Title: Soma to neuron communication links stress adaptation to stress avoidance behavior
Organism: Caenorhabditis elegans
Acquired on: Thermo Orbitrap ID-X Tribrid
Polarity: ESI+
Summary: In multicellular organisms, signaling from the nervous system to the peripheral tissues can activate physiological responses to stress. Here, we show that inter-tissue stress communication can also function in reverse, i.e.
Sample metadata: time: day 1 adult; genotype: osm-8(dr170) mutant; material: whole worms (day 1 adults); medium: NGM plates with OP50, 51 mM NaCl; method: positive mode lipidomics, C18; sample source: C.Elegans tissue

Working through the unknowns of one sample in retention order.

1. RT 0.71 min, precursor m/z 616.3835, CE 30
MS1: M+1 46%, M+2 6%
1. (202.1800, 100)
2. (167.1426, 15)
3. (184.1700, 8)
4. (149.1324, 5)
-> Small ions: 167.1426 C11H19O+. Ranked ion formulas (unconfirmed): C35H54NO8+ (score 0.40, explains 68%); C28H59NO11P+ (score 0.21, explains 74%). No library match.

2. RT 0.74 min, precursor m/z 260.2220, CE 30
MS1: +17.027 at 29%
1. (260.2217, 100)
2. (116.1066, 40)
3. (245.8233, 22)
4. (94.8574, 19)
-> The ion is C14H30NO3+. This scan alone may not settle the call.

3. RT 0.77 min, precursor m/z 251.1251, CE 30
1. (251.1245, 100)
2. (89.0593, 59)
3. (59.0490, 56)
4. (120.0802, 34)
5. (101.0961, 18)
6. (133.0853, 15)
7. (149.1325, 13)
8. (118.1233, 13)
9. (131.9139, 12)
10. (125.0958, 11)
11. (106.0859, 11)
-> Small ions: 149.1325 C11H17+, 133.0853 C6H13O3+, 125.0958 C8H13O+, 120.0802 C8H10N+, 106.0859 C4H12NO2+, 101.0961 C6H13O+, 89.0593 C4H9O2+, 59.0490 C3H7O+. Commonly read as 133.0853 (polyethylene glycol unit), 120.0802 (phenylalanine immonium), 89.0593 (polyethylene glycol unit), though other structures fit. No confident formula. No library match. The spectrum may be mixed.

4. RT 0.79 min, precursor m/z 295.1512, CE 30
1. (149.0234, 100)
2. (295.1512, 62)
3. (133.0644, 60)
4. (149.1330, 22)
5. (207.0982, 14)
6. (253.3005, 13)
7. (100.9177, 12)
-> Best ion formula, uncertain: C14H24NaO5+. This ion alone may not settle the call. The spectrum may be mixed.

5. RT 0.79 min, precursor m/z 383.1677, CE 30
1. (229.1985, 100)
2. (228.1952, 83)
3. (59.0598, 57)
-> Best ion formula, uncertain: C17H28NaO8+. This ion alone may not settle the call. The spectrum may be mixed.

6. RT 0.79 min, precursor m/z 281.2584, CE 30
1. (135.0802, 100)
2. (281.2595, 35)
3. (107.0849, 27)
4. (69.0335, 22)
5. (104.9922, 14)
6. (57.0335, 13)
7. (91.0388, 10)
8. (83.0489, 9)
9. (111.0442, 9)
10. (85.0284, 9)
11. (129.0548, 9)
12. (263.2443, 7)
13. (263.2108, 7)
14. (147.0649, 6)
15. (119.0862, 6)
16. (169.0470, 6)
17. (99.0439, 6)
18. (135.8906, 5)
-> Small ions: 107.0849 C8H11+, 83.0489 C5H7O+, 69.0335 C4H5O+, 57.0335 C3H5O+. No confident formula. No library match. The spectrum may be mixed.

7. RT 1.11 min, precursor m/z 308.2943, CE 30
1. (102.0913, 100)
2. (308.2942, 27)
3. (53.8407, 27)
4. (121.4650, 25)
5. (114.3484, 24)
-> Best ion formula, uncertain: C20H38NO+. This ion alone may not settle the call. (p = 0.76).
Peak assignments: 308.2942 C20H38NO+ (precursor) | 102.0913 C5H12NO+

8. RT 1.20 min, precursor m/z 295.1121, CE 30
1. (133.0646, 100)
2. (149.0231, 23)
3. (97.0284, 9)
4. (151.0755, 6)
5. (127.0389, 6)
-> Small ions: 151.0755 C9H11O2+, 127.0389 C6H7O3+, 97.0284 C5H5O2+. No confident formula. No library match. The spectrum may be mixed.

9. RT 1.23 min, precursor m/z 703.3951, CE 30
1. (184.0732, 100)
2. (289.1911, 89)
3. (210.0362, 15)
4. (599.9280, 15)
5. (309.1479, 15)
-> Ranked ion formulas (unconfirmed): C41H55N2O8+ (score 0.15, explains 88%). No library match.

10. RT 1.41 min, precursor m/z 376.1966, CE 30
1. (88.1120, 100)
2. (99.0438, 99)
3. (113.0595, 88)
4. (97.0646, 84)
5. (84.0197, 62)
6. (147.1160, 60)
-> Best ion formula, uncertain: C17H30NO8+. (p = 0.57) The spectrum may be mixed.
Peak assignments: 147.1160 C11H15+ | 113.0595 C6H9O2+ | 99.0438 C5H7O2+ | 97.0646 C6H9O+ | 88.1120 C5H14N+

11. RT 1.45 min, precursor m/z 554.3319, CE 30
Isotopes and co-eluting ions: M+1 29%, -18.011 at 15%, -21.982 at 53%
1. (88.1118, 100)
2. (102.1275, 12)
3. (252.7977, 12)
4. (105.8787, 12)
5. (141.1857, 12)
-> Small ions: 102.1275 C6H16N+, 88.1118 C5H14N+. No confident formula. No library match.

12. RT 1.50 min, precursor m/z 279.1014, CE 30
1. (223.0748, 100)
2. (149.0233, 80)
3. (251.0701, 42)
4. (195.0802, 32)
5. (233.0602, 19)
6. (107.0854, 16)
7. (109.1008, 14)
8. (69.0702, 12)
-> C18H15O3+; most likely C18H14O3 as [M+H]+. No structure assigned. (p = 0.80) The spectrum may be mixed.
Peak assignments: 251.0701 C16H11O3+ (C2H4 lost) | 233.0602 C16H9O2+ (C2H6O lost) | 223.0748 C15H11O2+ (C3H4O lost) | 195.0802 C14H11O+ (C4H4O2 lost) | 149.0233 C8H5O3+
Candidates, with the chance of each: 2-ethoxy-3-phenylnaphthalene-1,4-dione, CCOC1=C(c2ccccc2)C(=O)c2ccccc2C1=O as [M+H]+ (49%) | 2-ethoxy-6-phenylnaphthalene-1,4-dione, CCOC1=CC(=O)c2cc(-c3ccccc3)ccc2C1=O as [M+H]+ (7%) | ethyl 2-[3-(2-hydroxyphenyl)prop-2-enoyl]benzoate, CCOC(=O)c1ccccc1C(=O)C=Cc1ccccc1O as [M+H-H2O]+ (4%) | CCOC1=C(c2ccccc2)C(=O)C(=O)c2ccccc21 as [M+H]+ (in silico) (3%) | none of these (37%)

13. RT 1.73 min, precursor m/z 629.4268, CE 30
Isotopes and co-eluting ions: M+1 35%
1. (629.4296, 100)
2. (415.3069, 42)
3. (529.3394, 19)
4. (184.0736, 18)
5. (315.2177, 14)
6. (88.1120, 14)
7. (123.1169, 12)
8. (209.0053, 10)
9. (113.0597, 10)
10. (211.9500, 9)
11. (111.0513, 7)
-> Small ions: 123.1169 C9H15+, 113.0597 C6H9O2+, 88.1120 C5H14N+. No confident formula. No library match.

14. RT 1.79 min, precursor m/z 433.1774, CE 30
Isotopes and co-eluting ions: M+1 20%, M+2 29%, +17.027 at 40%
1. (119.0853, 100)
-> Small ions: 119.0853 C9H11+. No confident formula. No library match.

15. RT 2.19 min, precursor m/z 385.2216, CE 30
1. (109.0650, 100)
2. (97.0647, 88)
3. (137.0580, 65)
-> Best ion formula, uncertain: C20H33O7+. (p = 0.53) The spectrum may be mixed.
Peak assignments: 109.0650 C7H9O+ | 97.0647 C6H9O+
